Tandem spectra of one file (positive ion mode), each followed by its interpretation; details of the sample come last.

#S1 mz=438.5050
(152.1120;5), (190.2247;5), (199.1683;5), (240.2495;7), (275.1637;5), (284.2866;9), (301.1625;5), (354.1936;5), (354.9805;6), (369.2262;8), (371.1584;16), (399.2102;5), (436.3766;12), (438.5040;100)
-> Ion formula probably C30H64N+. A better scan would help confirm this. Elutes at 11.5 min.

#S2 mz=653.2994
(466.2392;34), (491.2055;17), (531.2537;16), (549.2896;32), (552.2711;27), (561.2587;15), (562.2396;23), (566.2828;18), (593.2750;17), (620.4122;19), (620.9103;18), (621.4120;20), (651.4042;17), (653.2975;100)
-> C37H41N4O7+; most likely C37H40N4O7 as [M+H]+. No structure assigned. A better scan would help confirm this. Elutes at 9.6 min.
Fragment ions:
653.2975 C37H41N4O7+ precursor
593.2750 C35H37N4O5+
561.2587 C32H37N2O7+
466.2392 C31H32NO3+

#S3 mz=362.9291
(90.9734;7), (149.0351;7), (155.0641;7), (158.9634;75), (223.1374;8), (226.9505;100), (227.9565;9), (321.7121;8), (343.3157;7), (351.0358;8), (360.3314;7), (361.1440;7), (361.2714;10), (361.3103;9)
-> Likely inorganic or metal-containing ion. Elutes at 10.6 min.

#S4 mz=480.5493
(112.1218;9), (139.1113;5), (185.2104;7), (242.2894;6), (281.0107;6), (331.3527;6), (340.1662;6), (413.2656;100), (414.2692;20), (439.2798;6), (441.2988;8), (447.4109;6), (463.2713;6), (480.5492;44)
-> Ion formula probably C33H70N+. A better scan would help confirm this. Much of the strong signal is not assigned to this ion. Elutes at 10.3 min.

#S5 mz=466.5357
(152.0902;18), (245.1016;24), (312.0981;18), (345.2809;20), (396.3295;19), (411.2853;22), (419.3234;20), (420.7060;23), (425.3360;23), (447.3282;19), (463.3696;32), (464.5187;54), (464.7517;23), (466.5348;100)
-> Ion formula probably C32H68N+. A better scan would help confirm this. Much of the strong signal is not assigned to this ion. Elutes at 11.4 min.

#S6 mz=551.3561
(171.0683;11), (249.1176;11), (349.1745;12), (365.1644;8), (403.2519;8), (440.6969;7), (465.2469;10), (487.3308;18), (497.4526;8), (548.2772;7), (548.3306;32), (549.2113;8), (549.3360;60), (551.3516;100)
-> Ion formula probably C29H52NaO8+. This ion alone may not settle the call. Elutes at 6.3 min.

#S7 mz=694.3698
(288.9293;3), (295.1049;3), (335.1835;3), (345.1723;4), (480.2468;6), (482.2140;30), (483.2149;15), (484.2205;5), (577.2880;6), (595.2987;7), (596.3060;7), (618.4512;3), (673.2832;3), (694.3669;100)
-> Tentatively palmyramide A, CCCC1OC(=O)C(C(C)C)N=C(O)C(C(C)C)N(C)C(=O)C2CCCN2C(=O)C(Cc2ccccc2)OC(=O)C(C)OC(=O)C1(C)C (C36H53N3O9, [M+Na]+). A better scan would help confirm this. Elutes at 6.4 min.
Candidates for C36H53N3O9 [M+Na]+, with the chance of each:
palmyramide A, CCCC1OC(=O)C(C(C)C)N=C(O)C(C(C)C)N(C)C(=O)C2CCCN2C(=O)C(Cc2ccccc2)OC(=O)C(C)OC(=O)C1(C)C: 61%
something else: 39%

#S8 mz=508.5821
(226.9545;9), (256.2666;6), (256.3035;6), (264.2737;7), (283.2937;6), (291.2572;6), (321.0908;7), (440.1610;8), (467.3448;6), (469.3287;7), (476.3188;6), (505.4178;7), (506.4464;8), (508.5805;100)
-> Composition C35H74N+; not identified further. A better scan would help confirm this. Elutes at 11.6 min.

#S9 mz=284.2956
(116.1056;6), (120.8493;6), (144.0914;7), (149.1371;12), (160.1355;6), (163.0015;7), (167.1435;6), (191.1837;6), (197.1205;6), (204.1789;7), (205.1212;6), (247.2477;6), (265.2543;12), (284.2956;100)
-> Ion formula probably C18H38NO+. A better scan would help confirm this. Elutes at 9.2 min.

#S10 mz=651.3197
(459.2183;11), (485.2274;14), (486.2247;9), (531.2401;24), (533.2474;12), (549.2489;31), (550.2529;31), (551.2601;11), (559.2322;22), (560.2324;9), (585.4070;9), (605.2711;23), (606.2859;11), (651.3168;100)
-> C38H43N4O6+; most likely C38H42N4O6 as [M+H]+. No structure assigned. A better scan would help confirm this. Elutes at 9.3 min.
Fragment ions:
651.3168 C38H43N4O6+ precursor
605.2711 C36H37N4O5+
549.2489 C33H33N4O4+
533.2474 C34H33N2O4+
531.2401 C33H31N4O3+

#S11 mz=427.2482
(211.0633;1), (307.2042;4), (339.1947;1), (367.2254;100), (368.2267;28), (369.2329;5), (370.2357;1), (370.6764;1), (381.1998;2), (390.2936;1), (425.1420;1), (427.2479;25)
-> C24H36NaO5+; most likely C24H36O5 as [M+Na]+. No structure assigned. A better scan would help confirm this. Elutes at 5.7 min.

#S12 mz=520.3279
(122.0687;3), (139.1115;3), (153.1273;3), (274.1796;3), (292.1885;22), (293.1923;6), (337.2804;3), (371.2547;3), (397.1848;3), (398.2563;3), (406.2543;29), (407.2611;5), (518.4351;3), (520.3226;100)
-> Tentatively Tumonoic acid i, CCCCC(C)CC(C)C(=O)N1CCCC1C(=O)OC(C(=O)OC(C(=O)O)C(C)CC)C(C)CC (C27H47NO7, [M+Na]+). Elutes at 7.5 min.
Fragment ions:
520.3226 C27H47NNaO7+ precursor
398.2563 C21H36NO6+
153.1273 C10H17O+
139.1115 C9H15O+
Candidates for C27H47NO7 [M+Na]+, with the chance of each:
Tumonoic acid i, CCCCC(C)CC(C)C(=O)N1CCCC1C(=O)OC(C(=O)OC(C(=O)O)C(C)CC)C(C)CC: 66%
something else: 34%

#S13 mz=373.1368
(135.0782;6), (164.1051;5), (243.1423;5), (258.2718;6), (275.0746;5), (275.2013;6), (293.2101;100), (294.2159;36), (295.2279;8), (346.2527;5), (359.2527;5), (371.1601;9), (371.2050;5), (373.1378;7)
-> Ion formula probably C18H30BrO3+. Elutes at 5.7 min.
Fragment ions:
373.1378 C18H30BrO3+ precursor
293.2101 C18H29O3+
275.2013 C18H27O2+

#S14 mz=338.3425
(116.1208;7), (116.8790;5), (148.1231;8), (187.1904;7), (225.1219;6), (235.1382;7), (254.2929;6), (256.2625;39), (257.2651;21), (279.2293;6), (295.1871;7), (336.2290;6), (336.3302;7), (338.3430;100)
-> Ion formula probably C22H44NO+. A better scan would help confirm this. Elutes at 9.8 min.

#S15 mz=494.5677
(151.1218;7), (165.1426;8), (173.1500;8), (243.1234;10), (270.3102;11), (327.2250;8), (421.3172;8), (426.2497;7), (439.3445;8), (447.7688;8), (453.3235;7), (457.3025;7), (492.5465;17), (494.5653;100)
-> Ion formula probably C34H72N+. A better scan would help confirm this. Elutes at 9.7 min.

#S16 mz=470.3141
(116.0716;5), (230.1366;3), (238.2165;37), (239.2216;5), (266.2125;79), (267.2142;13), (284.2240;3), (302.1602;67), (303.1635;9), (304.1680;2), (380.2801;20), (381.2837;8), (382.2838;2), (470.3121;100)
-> [M+H]+ of C25H43NO7; a weak lead is Tumanoic acid G, CCCCCCCCC(C)C(=O)N1CCCC1C(=O)OC(C(=O)OC(C)C(=O)O)C(C)CC or something close to it. Class: Peptidomimetics. Elutes at 7.0 min.
Fragment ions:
470.3121 C25H44NO7+ precursor
380.2801 C22H38NO4+
302.1602 C14H24NO6+
266.2125 C16H28NO2+
238.2165 C15H28NO+
116.0716 C5H10NO2+
Candidates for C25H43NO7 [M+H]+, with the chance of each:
Tumanoic acid G, CCCCCCCCC(C)C(=O)N1CCCC1C(=O)OC(C(=O)OC(C)C(=O)O)C(C)CC: 34%
something else: 66%

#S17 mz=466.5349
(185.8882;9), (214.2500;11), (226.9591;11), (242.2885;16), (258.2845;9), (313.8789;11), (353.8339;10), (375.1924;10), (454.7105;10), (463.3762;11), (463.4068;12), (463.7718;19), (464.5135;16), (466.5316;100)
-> Ion formula probably C32H68N+. A better scan would help confirm this. Elutes at 11.4 min.

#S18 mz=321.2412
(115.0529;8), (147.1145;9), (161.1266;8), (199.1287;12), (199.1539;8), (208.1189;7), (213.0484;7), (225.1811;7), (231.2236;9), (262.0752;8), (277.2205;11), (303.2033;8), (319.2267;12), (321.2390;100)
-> Ion formula probably C20H33O3+. A better scan would help confirm this. Elutes at 8.2 min.

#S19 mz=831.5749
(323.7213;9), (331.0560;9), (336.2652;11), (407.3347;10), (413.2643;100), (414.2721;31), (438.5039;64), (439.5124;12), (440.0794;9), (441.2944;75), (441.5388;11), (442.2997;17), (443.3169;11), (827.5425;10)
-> Ion formula probably C50H80NaO8+. A better scan would help confirm this. Elutes at 10.6 min.
Fragment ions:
441.2944 C26H42NaO4+

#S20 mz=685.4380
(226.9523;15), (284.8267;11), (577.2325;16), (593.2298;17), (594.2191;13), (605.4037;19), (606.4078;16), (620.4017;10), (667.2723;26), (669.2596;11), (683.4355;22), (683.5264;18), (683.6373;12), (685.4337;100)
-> Ion formula probably C42H63NaO4P+. This ion alone may not settle the call. Elutes at 11.3 min.

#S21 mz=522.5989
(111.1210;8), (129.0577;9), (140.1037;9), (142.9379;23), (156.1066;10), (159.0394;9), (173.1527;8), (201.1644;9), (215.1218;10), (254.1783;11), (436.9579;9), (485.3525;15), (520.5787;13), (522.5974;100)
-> Ion formula probably C36H76N+. A better scan would help confirm this. Elutes at 9.6 min.

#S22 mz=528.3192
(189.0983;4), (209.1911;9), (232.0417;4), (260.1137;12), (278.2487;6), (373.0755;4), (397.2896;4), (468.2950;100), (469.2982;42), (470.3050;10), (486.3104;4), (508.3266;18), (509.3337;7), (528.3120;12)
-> C27H46NO9+; most likely C27H45NO9 as [M+H]+. No structure assigned. This ion alone may not settle the call. Elutes at 7.0 min.
Fragment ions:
528.3120 C27H46NO9+ precursor
468.2950 C25H42NO7+
278.2487 C18H32NO+
260.1137 C11H18NO6+
209.1911 C14H25O+

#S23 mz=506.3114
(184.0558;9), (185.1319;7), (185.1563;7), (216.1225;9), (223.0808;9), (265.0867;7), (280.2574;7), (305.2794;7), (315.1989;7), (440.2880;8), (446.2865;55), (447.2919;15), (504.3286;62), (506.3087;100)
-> Ion formula probably C26H45NNaO7+. A better scan would help confirm this. Elutes at 8.3 min.

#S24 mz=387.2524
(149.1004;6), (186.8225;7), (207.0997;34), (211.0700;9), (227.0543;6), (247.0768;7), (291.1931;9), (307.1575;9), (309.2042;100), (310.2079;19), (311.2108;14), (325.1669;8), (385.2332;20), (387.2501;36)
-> C22H36NaO4+; most likely C22H36O4 as [M+Na]+. No structure assigned. Class: Prenol lipids. A better scan would help confirm this. Elutes at 5.0 min.
Fragment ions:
387.2501 C22H36NaO4+ precursor
309.2042 C16H30NaO4+

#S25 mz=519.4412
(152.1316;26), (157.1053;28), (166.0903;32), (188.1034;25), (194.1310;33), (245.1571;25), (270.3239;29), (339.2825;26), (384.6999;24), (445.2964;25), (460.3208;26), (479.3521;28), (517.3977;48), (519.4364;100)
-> Ion formula probably C33H59O4+. This ion alone may not settle the call. Much of the strong signal is not assigned to this ion. Elutes at 9.8 min.

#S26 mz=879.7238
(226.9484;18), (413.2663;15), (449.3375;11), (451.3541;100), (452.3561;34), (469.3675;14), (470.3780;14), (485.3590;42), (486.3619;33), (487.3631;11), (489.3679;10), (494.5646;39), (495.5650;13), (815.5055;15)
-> Ion formula probably C58H96NaO4+. A better scan would help confirm this. Elutes at 10.4 min.

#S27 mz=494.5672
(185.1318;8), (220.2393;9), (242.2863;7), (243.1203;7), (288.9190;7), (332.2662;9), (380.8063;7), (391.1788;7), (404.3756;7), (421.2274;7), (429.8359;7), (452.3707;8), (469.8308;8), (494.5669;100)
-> Ion formula probably C34H72N+. A better scan would help confirm this. Elutes at 9.2 min.

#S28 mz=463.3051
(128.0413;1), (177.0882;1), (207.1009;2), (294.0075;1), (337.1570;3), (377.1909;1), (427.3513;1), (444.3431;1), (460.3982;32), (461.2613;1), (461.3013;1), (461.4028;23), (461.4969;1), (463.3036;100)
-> Ion formula probably C25H44NaO6+. This ion alone may not settle the call. Elutes at 6.5 min.

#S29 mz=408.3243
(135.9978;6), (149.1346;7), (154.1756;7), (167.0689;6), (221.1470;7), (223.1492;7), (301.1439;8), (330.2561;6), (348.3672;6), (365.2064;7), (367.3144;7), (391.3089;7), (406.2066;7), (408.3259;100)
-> Ion formula probably C26H43NNaO+. This ion alone may not settle the call. Elutes at 9.7 min.

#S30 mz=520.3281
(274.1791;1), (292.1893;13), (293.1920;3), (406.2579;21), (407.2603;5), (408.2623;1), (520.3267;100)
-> C27H47NNaO7+; most likely C27H47NO7 as [M+Na]+. No structure assigned. Class: Peptidomimetics. Elutes at 7.6 min.
Candidates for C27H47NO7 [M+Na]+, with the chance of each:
Tumonoic acid i, CCCCC(C)CC(C)C(=O)N1CCCC1C(=O)OC(C(=O)OC(C(=O)O)C(C)CC)C(C)CC: 45%
something else: 55%

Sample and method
Organism or sample type: Cyanobacteria
Instrument: maXis
Preparation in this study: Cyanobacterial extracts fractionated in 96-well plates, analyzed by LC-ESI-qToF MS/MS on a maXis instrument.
Method: LC-ESI-qToF MS/MS, maXis
Title: Cyanobacteria
Repository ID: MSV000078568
